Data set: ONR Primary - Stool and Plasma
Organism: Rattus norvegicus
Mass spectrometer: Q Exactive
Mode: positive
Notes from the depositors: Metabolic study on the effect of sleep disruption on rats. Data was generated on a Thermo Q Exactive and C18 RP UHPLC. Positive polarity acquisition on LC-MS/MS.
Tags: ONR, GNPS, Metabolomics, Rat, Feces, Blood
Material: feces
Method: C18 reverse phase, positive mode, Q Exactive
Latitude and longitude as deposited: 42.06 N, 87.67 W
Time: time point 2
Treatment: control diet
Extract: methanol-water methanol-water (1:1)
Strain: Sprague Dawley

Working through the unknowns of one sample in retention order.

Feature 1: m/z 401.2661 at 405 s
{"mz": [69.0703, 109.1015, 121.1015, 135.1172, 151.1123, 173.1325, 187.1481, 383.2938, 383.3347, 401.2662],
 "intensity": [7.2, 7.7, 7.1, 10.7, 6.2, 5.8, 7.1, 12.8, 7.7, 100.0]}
C23H38NaO4+; most likely C23H38O4 as [M+Na]+. No structure assigned. Another ion of the same compound would help confirm this.

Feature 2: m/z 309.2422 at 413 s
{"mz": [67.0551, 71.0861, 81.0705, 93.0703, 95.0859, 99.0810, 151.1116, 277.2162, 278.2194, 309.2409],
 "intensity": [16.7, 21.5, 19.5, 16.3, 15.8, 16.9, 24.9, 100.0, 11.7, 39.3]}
Fragment formulas: 277.2162 C18H29O2+, 151.1116 C10H15O+, 81.0705 C6H9+, 71.0861 C5H11+. Probably FA 18:3;O methyl ester, C19H32O3, as [M+H]+.

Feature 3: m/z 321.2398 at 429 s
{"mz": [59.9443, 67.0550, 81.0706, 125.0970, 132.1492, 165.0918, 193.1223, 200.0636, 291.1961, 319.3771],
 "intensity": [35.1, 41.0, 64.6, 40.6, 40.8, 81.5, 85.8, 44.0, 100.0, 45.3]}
Ion formula C18H34NaO3+; adduct and structure open. Another ion of the same compound would help confirm this. Some main peaks are unassigned, so the spectrum may be mixed.

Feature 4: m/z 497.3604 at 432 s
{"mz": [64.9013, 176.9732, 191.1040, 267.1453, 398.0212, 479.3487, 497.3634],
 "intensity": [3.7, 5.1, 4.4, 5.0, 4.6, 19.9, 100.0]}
Best ion formula, uncertain: C32H49O4+. This scan alone may not settle the call.

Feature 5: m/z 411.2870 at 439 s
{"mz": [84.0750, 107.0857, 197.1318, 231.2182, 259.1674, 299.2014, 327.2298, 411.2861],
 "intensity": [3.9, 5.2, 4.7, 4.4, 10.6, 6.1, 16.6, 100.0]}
Best ion formula, uncertain: C25H40NaO3+. This scan alone may not settle the call.

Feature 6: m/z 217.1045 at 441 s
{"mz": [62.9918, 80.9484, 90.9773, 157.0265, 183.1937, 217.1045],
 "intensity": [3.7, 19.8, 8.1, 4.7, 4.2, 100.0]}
Reads as inorganic or metal-containing ion. This scan alone may not settle the call.

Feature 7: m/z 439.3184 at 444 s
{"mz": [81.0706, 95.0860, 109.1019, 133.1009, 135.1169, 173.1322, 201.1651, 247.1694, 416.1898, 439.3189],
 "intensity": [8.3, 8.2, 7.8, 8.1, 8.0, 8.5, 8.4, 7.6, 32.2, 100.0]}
Best ion formula, uncertain: C27H44NaO3+.
Possible structures for C27H44O3 [M+Na]+ (probability): Calcitriol, C=C1C(=CC=C2CCCC3(C)C2CCC3C(C)CCCC(C)(C)O)CC(O)CC1O: 0.42; other: 0.58

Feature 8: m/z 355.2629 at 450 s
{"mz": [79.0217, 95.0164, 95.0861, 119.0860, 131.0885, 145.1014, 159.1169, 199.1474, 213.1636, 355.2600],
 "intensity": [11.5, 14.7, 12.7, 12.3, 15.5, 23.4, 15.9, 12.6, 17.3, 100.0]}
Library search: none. Ranked ion formulas (unconfirmed): C24H35O2+ 0.75. Low-mass fragments fit 159.1169 C12H15+, 145.1014 C11H13+, 119.0860 C9H11+, 95.0861 C7H11+.
